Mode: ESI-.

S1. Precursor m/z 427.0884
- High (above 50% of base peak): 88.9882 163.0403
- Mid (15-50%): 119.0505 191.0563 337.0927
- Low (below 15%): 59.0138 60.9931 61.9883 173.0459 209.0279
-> Ion formula probably C18H19O12-. (p = 0.73). CE 27.5.

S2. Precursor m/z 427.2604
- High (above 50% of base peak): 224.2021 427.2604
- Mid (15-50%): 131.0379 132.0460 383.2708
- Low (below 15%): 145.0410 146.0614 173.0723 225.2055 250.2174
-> Losses from the precursor: CO2 to 383.2708. Assigned ions: 383.2708 C24H35N2O2-, 224.2021 C14H26NO-, 173.0723 C10H9N2O-, 146.0614 C9H8NO-, 145.0410 C8H5N2O-, 132.0460 C8H6NO-. Ion formula probably C25H35N2O4-. (p = 0.61). CE 27.5.

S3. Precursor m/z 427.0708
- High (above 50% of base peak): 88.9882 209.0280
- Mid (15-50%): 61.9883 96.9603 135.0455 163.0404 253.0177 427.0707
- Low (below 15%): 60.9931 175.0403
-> Ranked ion formulas (unconfirmed): C19H15N4O6S- 0.46. CE 27.5.

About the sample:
Study organism: Houttuynia cordata
Mass spectrometer: Q Exactive
Data set: Reference metabolome of Houttuynia cordata, several tissues, redundant spectra removed
